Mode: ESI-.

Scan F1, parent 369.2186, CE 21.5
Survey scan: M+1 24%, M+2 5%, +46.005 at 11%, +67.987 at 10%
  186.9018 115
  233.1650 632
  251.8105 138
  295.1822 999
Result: Tentative composition C22H29N2O3-. Estimated probability 0.86. tR 16.0 min.
Annotated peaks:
  233.1650 = C14H21N2O-
  295.1822 = C19H23N2O-

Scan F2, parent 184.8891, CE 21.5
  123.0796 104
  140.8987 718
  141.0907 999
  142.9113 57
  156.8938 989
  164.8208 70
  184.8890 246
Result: Losses from the precursor: CO to 156.8938, CO2 to 140.8987. The spectrum may be mixed. tR 16.0 min.

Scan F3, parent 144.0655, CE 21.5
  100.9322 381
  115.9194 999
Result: Likely inorganic or metal-containing ion. Estimated probability 0.80. tR 16.0 min.

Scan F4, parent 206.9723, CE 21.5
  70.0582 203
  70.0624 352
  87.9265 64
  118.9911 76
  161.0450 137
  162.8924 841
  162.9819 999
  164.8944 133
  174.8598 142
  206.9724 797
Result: Likely inorganic or metal-containing ion. Estimated probability 0.80. The spectrum may be mixed. tR 15.9 min.

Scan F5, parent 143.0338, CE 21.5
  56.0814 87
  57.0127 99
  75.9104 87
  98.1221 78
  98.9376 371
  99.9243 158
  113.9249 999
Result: Likely inorganic or metal-containing ion. Estimated probability 0.80. The spectrum may be mixed. tR 16.0 min.

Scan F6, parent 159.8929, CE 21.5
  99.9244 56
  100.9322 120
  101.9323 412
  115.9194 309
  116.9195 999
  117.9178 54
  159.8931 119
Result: Likely inorganic or metal-containing ion. Estimated probability 0.80. The spectrum may be mixed. tR 16.0 min.

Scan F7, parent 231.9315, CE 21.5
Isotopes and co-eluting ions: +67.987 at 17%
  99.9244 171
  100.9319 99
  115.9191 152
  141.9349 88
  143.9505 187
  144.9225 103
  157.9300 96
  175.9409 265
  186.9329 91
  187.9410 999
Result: Likely inorganic or metal-containing ion. Estimated probability 0.80. tR 16.0 min.

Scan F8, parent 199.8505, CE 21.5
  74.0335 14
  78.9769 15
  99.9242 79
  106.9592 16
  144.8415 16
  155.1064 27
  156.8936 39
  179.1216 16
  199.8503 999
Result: Likely inorganic or metal-containing ion. Estimated probability 0.80. tR 16.0 min.

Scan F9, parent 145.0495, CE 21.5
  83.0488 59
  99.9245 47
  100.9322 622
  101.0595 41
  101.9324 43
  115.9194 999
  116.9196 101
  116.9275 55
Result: Likely inorganic or metal-containing ion. Estimated probability 0.80. The spectrum may be mixed. tR 16.0 min.

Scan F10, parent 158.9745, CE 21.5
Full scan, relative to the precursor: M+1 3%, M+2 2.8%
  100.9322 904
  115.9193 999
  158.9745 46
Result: Likely inorganic or metal-containing ion. Estimated probability 0.80. tR 16.1 min.

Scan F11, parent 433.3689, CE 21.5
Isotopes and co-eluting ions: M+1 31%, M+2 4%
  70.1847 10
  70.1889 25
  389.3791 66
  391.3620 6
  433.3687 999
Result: C28H49O3-; most likely C28H50O3 as [M-H]-. No structure assigned. Class: Pyrans. Estimated probability 1.00. tR 16.0 min.
Ranked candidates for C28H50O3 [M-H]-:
  4-hydroxy-6-tricosylpyran-2-one, CCCCCCCCCCCCCCCCCCCCCCCc1cc(O)cc(=O)o1, p=0.49
  not listed, p=0.51
Annotated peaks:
  389.3791 = C27H49O-
  433.3687 = C28H49O3- (precursor)

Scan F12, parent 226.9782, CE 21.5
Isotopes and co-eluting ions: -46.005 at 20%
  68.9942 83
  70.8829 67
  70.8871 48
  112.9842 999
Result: Likely inorganic or metal-containing ion. This scan alone may not settle the call. Estimated probability 0.78. tR 16.1 min.

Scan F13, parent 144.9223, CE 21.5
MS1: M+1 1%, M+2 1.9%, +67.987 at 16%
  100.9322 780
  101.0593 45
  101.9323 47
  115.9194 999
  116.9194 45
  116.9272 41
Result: Likely inorganic or metal-containing ion. Estimated probability 0.80. tR 16.1 min.

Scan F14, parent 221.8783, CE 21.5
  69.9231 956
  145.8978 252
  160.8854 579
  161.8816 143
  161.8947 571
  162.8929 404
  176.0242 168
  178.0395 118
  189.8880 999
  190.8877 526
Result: Likely inorganic or metal-containing ion. Estimated probability 0.80. tR 16.0 min.

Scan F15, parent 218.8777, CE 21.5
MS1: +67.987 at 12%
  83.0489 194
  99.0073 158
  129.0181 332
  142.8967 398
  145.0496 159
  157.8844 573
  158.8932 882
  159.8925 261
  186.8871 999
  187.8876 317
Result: Likely inorganic or metal-containing ion. Estimated probability 0.80. tR 16.0 min.

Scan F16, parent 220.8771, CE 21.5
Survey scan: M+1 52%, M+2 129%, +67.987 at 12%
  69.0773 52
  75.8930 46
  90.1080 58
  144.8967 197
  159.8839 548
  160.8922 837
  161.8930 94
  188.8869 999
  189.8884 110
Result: Likely inorganic or metal-containing ion. Estimated probability 0.80. tR 16.0 min.

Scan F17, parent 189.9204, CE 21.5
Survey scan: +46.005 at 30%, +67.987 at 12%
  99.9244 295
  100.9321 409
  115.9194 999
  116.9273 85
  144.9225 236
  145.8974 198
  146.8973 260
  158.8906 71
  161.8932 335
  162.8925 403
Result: Likely inorganic or metal-containing ion. Estimated probability 0.80. tR 16.0 min.

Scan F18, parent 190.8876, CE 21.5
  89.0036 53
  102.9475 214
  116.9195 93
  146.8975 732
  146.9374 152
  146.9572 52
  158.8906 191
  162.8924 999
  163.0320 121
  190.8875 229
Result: Likely inorganic or metal-containing ion. Estimated probability 0.80. The spectrum may be mixed. tR 16.0 min.

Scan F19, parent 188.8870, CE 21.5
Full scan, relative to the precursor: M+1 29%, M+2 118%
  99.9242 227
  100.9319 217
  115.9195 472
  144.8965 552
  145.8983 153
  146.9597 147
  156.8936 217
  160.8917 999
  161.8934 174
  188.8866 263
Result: Likely inorganic or metal-containing ion. Estimated probability 0.80. tR 16.0 min.

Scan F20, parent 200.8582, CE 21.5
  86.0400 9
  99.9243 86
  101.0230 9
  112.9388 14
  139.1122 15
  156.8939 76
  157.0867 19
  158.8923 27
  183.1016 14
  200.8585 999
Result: Likely inorganic or metal-containing ion. Estimated probability 0.80. The spectrum may be mixed. tR 16.0 min.

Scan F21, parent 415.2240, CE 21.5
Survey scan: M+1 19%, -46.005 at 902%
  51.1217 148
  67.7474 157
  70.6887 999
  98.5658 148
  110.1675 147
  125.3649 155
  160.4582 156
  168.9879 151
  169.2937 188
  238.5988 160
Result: Tentative composition C23H31N2O5-. Another ion of the same compound would help confirm this. Some main peaks are unassigned, so the spectrum may be mixed. tR 16.1 min.

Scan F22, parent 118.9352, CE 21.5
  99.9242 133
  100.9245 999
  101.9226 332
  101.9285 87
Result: Likely inorganic or metal-containing ion. Estimated probability 0.80. The spectrum may be mixed. tR 16.0 min.

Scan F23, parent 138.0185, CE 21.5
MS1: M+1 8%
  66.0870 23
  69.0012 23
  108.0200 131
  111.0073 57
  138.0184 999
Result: Likely inorganic or metal-containing ion. This scan alone may not settle the call. Estimated probability 0.78. tR 16.1 min.

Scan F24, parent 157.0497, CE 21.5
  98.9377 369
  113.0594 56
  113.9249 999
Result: Likely inorganic or metal-containing ion. Estimated probability 0.80. The spectrum may be mixed. tR 16.0 min.

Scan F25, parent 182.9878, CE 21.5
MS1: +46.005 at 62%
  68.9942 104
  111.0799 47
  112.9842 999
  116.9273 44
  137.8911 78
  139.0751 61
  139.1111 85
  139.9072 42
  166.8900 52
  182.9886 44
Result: Likely inorganic or metal-containing ion. Estimated probability 0.80. tR 16.1 min.

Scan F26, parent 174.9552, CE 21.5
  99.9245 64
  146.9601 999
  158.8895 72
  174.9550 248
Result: Likely inorganic or metal-containing ion. Estimated probability 0.80. tR 16.0 min.

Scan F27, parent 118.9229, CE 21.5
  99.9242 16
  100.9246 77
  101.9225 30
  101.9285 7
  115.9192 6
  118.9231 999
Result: Likely inorganic or metal-containing ion. Estimated probability 0.80. tR 16.0 min.

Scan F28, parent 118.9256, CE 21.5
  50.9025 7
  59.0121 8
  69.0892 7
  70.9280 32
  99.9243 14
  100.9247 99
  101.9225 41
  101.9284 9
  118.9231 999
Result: Likely inorganic or metal-containing ion. Estimated probability 0.80. The spectrum may be mixed. tR 16.0 min.

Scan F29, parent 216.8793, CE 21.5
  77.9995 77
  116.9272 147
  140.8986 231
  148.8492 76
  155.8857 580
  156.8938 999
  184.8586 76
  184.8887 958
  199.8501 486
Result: Likely inorganic or metal-containing ion. Estimated probability 0.80. tR 15.9 min.

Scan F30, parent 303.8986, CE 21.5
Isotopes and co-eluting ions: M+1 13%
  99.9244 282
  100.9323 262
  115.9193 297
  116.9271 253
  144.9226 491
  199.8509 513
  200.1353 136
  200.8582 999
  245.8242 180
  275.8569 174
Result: Likely inorganic or metal-containing ion. Estimated probability 0.80. tR 16.0 min.

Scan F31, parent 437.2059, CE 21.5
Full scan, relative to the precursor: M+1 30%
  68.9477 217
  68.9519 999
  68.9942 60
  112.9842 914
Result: Tentative composition C23H30N2NaO5-. Another ion of the same compound would help confirm this. Some main peaks are unassigned, so the spectrum may be mixed. tR 15.9 min.

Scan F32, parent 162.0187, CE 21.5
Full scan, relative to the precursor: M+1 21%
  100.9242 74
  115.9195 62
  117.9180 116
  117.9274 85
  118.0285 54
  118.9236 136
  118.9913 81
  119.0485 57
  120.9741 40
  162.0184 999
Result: Likely inorganic or metal-containing ion. Estimated probability 0.80. tR 15.9 min.

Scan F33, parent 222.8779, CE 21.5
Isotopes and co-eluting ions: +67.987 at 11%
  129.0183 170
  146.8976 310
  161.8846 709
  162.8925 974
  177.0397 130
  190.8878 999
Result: Likely inorganic or metal-containing ion. Estimated probability 0.80. tR 16.0 min.

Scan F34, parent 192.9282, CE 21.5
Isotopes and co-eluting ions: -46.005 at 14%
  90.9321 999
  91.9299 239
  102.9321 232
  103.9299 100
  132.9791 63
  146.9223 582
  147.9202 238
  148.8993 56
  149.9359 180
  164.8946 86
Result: Likely inorganic or metal-containing ion. Estimated probability 0.80. tR 16.0 min.

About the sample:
Species: Solanum lycopersicum
Mass spectrometer: Thermo Q Exactive Plus Orbitrap
Strain: Moneymaker
Treatment: hypoxia (48 h waterlogging)
Method: C30 reversed phase, negative mode
Material: roots
Extract: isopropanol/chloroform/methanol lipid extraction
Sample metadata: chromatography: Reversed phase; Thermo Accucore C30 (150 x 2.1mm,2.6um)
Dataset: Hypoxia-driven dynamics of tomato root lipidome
